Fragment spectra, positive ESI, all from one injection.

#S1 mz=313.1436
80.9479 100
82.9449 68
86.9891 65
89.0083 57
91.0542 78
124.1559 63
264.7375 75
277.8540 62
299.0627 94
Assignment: Tentative composition C19H21O4+. A better scan would help confirm this. Some main peaks are unassigned, so the spectrum may be mixed. Eluted at 2.4 min. CE 21.

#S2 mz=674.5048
99.0802 2 C6H11O+
115.0753 6 C6H11O2+
117.0910 31 C6H13O2+
175.1329 16 C9H19O3+
203.0860 9 C16H11+
233.1747 7 C12H25O4+
305.7033 2
557.4123 2
657.4786 12 C33H69O12+
674.5049 100 precursor
Assignment: [M+NH4]+ of C33H68O12; best candidate, uncertain: PPG (11), CC(O)COC(C)COC(C)COC(C)COC(C)COC(C)COC(C)COC(C)COC(C)COC(C)COC(C)CO. Eluted at 2.4 min. CE 21.
Chance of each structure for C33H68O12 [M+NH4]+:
PPG (11), CC(O)COC(C)COC(C)COC(C)COC(C)COC(C)COC(C)COC(C)COC(C)COC(C)COC(C)CO (67%)
something else (33%)

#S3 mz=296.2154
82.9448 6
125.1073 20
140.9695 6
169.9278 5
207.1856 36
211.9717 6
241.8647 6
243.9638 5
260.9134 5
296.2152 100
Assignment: Ranked ion formulas (unconfirmed): C16H30N3S+, score 0.21. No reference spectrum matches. Eluted at 2.4 min. CE 21.

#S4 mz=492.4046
93.1197 9
102.1277 100 C6H16N+
203.0851 58
339.4077 9
425.8932 7
Assignment: Tentative composition C30H54NO4+. Eluted at 2.4 min. CE 21.

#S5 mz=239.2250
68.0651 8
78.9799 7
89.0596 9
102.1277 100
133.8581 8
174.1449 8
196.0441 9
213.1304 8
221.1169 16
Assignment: No confident formula. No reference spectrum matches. Eluted at 2.5 min. CE 21.

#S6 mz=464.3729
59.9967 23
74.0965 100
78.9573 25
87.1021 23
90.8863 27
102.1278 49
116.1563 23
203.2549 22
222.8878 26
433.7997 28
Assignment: Tentative composition C28H50NO4+. Some main peaks are unassigned, so the spectrum may be mixed. Eluted at 2.5 min. CE 21.

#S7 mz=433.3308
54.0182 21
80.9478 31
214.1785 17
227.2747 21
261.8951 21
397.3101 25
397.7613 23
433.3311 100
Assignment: Tentative composition C27H45O4+. This ion alone may not settle the call. Eluted at 2.5 min. CE 21.

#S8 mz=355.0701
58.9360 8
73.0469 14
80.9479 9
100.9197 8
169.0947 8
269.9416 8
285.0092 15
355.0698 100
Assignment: Likely siloxane background ion. A better scan would help confirm this. Eluted at 2.5 min. CE 21.

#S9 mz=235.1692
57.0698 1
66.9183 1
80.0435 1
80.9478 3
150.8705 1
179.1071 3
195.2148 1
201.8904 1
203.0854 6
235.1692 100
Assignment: Tentative composition C15H23O2+. A better scan would help confirm this. Eluted at 2.5 min. CE 21.

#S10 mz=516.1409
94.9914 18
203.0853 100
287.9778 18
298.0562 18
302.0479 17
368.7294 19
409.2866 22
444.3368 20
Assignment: Ranked ion formulas (unconfirmed): C22H27N3NaO8S+, score 0.44. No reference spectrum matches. Eluted at 2.5 min. CE 21.

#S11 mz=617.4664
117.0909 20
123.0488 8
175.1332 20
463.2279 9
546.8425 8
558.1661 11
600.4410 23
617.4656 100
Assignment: Composition C30H66NO11+; not identified further. What was isolated is the M+1 isotope of that ion. Eluted at 2.5 min. CE 21.

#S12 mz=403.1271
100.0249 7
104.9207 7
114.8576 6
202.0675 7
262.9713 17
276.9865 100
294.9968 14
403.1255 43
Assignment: Likely metal adduct ion. Eluted at 2.6 min. CE 21.

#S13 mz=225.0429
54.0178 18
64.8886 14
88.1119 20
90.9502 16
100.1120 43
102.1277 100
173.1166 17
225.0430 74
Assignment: No confident formula. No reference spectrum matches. The spectrum may be mixed. Eluted at 2.6 min. CE 21.

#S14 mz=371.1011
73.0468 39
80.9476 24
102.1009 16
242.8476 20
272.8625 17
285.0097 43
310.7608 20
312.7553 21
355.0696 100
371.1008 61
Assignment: Likely siloxane background ion. A better scan would help confirm this. Eluted at 2.6 min. CE 21.

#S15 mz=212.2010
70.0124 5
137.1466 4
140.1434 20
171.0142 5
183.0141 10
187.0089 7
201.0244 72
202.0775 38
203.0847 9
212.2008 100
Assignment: Tentative composition C13H26NO+. Eluted at 2.6 min. CE 21.

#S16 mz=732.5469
115.0752 3 C6H11O2+
117.0909 24 C6H13O2+
175.1330 11 C9H19O3+
184.0739 4 C9H12O4+•
233.1747 5 C12H25O4+
321.9590 2
667.4407 2
670.4771 3
715.5176 7
732.5466 100 precursor
Assignment: Likely PPG (12), CC(O)COC(C)COC(C)COC(C)COC(C)COC(C)COC(C)COC(C)COC(C)COC(C)COC(C)COC(C)CO (C36H74O13, [M+NH4]+). Eluted at 2.6 min. CE 21.
Chance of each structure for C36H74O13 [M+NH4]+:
PPG (12), CC(O)COC(C)COC(C)COC(C)COC(C)COC(C)COC(C)COC(C)COC(C)COC(C)COC(C)COC(C)CO (84%)
something else (16%)

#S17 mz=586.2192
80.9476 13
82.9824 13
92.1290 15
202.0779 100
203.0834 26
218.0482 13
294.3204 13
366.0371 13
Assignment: Ranked ion formulas (unconfirmed): C27H37N3NaO8S+, score 0.24. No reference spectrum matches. Eluted at 2.6 min. CE 21.

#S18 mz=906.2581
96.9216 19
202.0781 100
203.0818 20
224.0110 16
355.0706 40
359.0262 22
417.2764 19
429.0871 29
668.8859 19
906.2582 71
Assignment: Likely siloxane background ion. Eluted at 2.6 min. CE 21.

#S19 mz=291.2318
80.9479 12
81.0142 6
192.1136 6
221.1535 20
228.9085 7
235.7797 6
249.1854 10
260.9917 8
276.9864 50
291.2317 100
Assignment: Tentative composition C19H31O2+. A better scan would help confirm this. The spectrum may be mixed. Eluted at 2.7 min. CE 21.

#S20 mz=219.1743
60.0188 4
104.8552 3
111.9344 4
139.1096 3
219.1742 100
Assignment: Tentative composition C15H23O+. Eluted at 2.7 min. CE 21.

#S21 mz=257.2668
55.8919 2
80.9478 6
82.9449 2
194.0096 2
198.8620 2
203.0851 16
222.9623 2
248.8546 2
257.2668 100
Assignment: Tentative composition C16H34NO+. What was isolated is the M+1 isotope of that ion. Eluted at 2.7 min. CE 21.

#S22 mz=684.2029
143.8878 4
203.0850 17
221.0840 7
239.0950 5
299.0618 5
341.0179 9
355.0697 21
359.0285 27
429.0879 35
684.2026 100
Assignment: Likely siloxane background ion. Eluted at 2.7 min. CE 21.

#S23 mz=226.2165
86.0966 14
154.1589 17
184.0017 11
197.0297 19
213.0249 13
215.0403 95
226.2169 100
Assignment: Tentative composition C14H28NO+. This ion alone may not settle the call. The spectrum may be mixed. Eluted at 2.7 min. CE 21.

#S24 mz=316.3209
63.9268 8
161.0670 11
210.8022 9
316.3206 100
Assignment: Tentative composition C19H42NO2+. Eluted at 2.8 min. CE 21.

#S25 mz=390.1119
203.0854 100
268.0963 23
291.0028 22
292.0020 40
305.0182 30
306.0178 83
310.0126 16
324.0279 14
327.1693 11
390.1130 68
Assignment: Ranked ion formulas (unconfirmed): C18H20N3O5S+, score 0.72. The first would be C18H19N3O5S as [M+H]+. Under C18H20N3O5S+: assigned ions: 306.0178 C12H8N3O5S+, 292.0020 C11H6N3O5S+. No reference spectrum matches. Eluted at 2.8 min. CE 21.

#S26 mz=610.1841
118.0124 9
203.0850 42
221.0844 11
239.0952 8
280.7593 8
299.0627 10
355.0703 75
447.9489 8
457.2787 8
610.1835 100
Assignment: Likely siloxane background ion. Eluted at 2.8 min. CE 21.

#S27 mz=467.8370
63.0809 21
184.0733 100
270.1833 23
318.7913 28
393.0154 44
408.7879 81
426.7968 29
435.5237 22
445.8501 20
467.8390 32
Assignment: Likely inorganic or metal-containing ion. A better scan would help confirm this. Eluted at 2.9 min. CE 21.

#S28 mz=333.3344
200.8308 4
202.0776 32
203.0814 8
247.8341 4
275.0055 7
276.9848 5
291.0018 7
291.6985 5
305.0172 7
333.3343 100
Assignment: Composition C23H42N+; not identified further. What was isolated is the M+1 isotope of that ion. Eluted at 2.9 min. CE 21.

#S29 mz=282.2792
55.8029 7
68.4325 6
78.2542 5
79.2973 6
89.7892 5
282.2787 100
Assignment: Composition C18H36NO+; not identified further. A better scan would help confirm this. Eluted at 2.9 min. CE 21.

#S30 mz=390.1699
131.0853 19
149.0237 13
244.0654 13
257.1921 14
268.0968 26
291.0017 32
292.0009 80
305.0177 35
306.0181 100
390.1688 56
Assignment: Tentative composition C24H24NO4+. A better scan would help confirm this. Some main peaks are unassigned, so the spectrum may be mixed. The spectrum may be mixed. Eluted at 2.9 min. CE 21.

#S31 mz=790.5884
94.8714 4
117.0910 12 C6H13O2+
119.8801 4
175.1331 7 C9H19O3+
203.0857 27 C16H11+
456.5243 5
616.5352 5
790.5879 100 precursor
Assignment: Likely CC(O)COC(C)COC(C)COC(C)COC(C)COC(C)COC(C)COC(C)COC(C)COC(C)COC(C)COC(C)COC(C)CO (C39H80O14, [M+NH4]+). Class: Organooxygen compounds. A better scan would help confirm this. Eluted at 2.9 min. CE 21.
Chance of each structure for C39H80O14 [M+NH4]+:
CC(O)COC(C)COC(C)COC(C)COC(C)COC(C)COC(C)COC(C)COC(C)COC(C)COC(C)COC(C)COC(C)CO (70%)
something else (30%)

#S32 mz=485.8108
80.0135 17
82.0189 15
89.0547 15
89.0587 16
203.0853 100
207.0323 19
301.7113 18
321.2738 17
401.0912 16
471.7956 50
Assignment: Likely inorganic or metal-containing ion. A better scan would help confirm this. Eluted at 2.9 min. CE 21.

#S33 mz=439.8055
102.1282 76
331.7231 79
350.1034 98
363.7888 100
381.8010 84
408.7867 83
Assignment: Likely inorganic or metal-containing ion. The spectrum may be mixed. Eluted at 2.9 min. CE 21.

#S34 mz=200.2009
74.0965 1 C4H12N+
75.0997 1
83.0525 1
135.8992 1
140.1432 15 C9H18N+
200.2008 100 precursor
Assignment: Ion C12H26NO+, likely [M+H]+ of C12H25NO; structure open. Eluted at 2.9 min. CE 21.

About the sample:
Species: Homo sapiens; human cytomegalovirus
Acquired on: Thermo Orbitrap Exploris 240
Strain: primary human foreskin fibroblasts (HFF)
Material: cultured primary fibroblast cells
Method: positive mode, reversed phase C18
Time: 72 hours post infection
Treatment: HCMV infection with phosphonoacetic acid
Dose: 100 ug/mL
Study: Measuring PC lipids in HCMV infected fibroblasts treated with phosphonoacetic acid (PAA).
